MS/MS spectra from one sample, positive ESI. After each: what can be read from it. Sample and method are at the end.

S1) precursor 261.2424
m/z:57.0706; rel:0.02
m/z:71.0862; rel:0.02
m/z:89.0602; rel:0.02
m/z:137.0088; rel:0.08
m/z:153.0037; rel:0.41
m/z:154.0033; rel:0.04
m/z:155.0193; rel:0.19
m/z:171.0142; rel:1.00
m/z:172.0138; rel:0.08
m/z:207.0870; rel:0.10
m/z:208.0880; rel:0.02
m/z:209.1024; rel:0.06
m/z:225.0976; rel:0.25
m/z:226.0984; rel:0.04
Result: Ion formula probably C15H33O3+. The call may need more than this one scan. Much of the strong signal is not assigned to this ion. RT 33.3 min.

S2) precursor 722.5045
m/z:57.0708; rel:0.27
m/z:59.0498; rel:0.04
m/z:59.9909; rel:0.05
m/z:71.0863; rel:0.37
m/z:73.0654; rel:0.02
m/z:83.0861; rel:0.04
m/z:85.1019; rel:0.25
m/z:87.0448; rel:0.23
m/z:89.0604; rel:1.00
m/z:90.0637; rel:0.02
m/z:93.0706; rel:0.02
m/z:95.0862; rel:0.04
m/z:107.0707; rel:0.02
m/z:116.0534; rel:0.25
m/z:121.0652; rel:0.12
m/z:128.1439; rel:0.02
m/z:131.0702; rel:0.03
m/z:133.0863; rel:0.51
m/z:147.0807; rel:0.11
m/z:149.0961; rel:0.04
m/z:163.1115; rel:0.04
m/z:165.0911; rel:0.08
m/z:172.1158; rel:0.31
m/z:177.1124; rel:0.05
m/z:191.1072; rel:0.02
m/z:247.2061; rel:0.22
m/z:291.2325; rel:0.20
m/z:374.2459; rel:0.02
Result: Tentatively CCCCCCCCCc1ccc(OCCOCCOCCOCCOCCOCCOCCOCCOCCOCCOCCO)cc1 or a related isomer (C37H68O12, [M+NH4]+). Likely class: Phenol ethers. RT 33.3 min.
Annotated peaks: 57.0708: C4H9+ | 71.0863: C5H11+ | 85.1019: C6H13+ | 87.0448: C4H7O2+ | 89.0604: C4H9O2+ | 121.0652: C8H9O+ | 133.0863: C6H13O3+ | 147.0807: C10H11O+ | 149.0961: C10H13O+ | 165.0911: C10H13O2+ | 177.1124: C8H17O4+ | 247.2061: C17H27O+ | 291.2325: C19H31O2+
Ranked candidates for C37H68O12 [M+NH4]+: CCCCCCCCCc1ccc(OCCOCCOCCOCCOCCOCCOCCOCCOCCOCCOCCO)cc1, p=0.37 | CCCCCCC(C)(C)c1ccc(OCCOCCOCCOCCOCCOCCOCCOCCOCCOCCOCCO)cc1, p=0.11 | CCC(C)CCC(CC)c1ccc(OCCOCCOCCOCCOCCOCCOCCOCCOCCOCCOCCO)cc1, p=0.06 | something else, p=0.46

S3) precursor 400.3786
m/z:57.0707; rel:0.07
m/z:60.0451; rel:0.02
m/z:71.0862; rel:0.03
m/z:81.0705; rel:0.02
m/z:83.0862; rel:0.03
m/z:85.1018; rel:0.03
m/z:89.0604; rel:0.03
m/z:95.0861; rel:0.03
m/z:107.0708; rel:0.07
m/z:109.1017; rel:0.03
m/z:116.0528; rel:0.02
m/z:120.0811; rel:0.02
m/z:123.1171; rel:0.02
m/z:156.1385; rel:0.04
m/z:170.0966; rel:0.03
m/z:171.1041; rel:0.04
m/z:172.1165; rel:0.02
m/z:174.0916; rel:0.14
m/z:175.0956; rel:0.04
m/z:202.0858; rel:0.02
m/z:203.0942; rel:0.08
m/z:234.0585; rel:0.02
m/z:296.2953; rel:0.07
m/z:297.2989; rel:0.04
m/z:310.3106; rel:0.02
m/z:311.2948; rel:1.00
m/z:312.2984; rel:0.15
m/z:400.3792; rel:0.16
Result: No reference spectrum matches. Formula candidates: C24H50NO3+ 0.73. The first would be C24H49NO3 as [M+H]+. Under C24H50NO3+: fragment formulas: 311.2948 C20H39O2+, 296.2953 C19H38NO+, 107.0708 C4H11O3+, 57.0707 C4H9+. RT 33.3 min.

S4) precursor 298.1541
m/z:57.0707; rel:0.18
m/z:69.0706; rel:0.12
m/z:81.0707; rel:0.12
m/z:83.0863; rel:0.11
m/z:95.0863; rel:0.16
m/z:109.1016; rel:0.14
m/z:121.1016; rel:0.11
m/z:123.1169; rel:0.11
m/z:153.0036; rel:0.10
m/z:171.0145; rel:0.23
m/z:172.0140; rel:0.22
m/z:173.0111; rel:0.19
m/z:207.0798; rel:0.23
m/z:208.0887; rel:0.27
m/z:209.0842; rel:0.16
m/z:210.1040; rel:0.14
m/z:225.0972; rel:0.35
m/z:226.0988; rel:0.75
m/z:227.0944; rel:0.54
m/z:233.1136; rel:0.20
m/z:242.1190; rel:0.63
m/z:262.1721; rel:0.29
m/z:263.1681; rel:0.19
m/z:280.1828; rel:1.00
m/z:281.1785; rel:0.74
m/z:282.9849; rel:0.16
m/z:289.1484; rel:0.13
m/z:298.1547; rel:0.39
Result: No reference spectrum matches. No confident formula. Low-mass fragments fit 123.1169 C9H15+, 121.1016 C9H13+, 109.1016 C8H13+, 95.0863 C7H11+, 83.0863 C6H11+, 81.0707 C6H9+, 69.0706 C5H9+, 57.0707 C4H9+. RT 33.3 min.

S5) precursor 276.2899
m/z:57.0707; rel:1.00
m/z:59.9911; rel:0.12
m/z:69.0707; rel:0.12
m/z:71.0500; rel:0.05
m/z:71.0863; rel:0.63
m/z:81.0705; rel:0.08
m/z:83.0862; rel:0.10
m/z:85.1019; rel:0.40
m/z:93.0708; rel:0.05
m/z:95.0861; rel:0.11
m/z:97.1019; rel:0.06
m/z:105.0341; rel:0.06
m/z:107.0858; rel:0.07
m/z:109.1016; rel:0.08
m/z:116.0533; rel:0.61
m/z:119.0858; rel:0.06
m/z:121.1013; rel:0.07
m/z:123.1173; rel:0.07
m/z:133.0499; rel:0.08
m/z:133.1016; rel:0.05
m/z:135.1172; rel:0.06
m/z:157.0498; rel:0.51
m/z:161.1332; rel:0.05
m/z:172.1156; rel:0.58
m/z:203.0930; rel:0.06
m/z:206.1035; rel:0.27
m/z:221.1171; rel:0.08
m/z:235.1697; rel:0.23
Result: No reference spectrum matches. No confident formula. Low-mass fragments fit 71.0863 C5H11+, 69.0707 C5H9+, 57.0707 C4H9+. RT 33.3 min.

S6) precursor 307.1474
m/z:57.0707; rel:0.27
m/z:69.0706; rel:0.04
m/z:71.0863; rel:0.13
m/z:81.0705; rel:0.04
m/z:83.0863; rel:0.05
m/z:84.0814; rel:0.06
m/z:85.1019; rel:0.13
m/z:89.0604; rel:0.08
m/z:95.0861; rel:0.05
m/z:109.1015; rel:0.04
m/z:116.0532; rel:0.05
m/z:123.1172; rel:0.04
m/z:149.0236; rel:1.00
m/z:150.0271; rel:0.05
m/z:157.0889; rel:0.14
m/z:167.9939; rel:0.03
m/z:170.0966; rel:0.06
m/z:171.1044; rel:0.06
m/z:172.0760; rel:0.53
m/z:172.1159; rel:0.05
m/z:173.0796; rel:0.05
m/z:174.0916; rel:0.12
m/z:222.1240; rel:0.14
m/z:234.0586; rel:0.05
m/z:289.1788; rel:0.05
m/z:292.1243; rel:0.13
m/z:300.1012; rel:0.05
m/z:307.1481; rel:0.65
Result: C16H23N2O2S+; most likely C16H22N2O2S as [M+H]+. No structure assigned. Likely class: Naphthalenes. RT 33.3 min.
Annotated peaks: 57.0707: C4H9+ | 69.0706: C5H9+ | 71.0863: C5H11+ | 83.0863: C6H11+ | 84.0814: C5H10N+ | 85.1019: C6H13+ | 95.0861: C7H11+ | 109.1015: C8H13+ (C8H10N2O2S lost) | 116.0532: C5H10NS+ (C11H13NO2 lost) | 123.1172: C9H15+ (C7H8N2O2S lost) | 157.0889: C11H11N+• | 172.0760: C11H10NO+ (C5H13NOS lost) | 172.1159: C9H18NS+ (C7H5NO2 lost) | 234.0586: C12H12NO2S+ (C4H11N lost) | 292.1243: C15H20N2O2S+• | 307.1481: precursor

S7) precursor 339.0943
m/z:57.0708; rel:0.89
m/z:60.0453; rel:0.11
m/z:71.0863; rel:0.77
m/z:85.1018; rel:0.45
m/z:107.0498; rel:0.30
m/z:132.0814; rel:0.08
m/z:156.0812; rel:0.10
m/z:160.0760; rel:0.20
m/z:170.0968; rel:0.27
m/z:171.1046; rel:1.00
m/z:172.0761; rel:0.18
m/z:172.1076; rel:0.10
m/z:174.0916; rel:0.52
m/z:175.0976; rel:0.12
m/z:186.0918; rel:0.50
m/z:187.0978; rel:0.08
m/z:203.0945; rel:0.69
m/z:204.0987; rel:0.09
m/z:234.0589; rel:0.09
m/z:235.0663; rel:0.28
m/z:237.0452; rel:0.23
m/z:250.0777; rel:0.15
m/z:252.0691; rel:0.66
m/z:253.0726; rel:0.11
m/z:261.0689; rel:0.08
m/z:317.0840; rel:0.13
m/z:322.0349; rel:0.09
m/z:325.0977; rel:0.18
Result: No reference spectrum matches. Formula candidates: C13H15N4O7+ 0.39. Low-mass fragments fit 156.0812 C11H10N+, 132.0814 C9H10N+, 107.0498 C7H7O+, 85.1018 C6H13+, 71.0863 C5H11+, 60.0453 C2H6NO+, 57.0708 C4H9+. RT 33.3 min.

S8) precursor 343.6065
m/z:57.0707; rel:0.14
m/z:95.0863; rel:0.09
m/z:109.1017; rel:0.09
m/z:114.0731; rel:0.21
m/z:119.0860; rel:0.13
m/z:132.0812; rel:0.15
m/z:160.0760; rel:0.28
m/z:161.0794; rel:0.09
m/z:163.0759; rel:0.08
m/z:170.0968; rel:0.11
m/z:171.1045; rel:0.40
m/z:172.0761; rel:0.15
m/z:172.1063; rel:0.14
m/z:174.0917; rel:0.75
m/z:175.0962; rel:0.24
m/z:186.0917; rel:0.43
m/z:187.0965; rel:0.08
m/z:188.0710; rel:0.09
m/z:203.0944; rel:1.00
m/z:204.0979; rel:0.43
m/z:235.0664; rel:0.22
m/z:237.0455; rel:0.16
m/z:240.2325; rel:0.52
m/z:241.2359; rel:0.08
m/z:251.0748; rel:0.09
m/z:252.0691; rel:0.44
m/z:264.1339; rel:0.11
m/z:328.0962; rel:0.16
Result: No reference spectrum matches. No confident formula. Low-mass fragments fit 132.0812 C9H10N+, 119.0860 C9H11+, 109.1017 C8H13+, 95.0863 C7H11+, 57.0707 C4H9+. RT 33.3 min.

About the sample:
Source given for the study: environmental samples
Study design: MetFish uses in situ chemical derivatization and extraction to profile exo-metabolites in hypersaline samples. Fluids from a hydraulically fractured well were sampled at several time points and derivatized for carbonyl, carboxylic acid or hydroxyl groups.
Sample metadata: material: fracking fluid; method: amino acid targeted analysis
Data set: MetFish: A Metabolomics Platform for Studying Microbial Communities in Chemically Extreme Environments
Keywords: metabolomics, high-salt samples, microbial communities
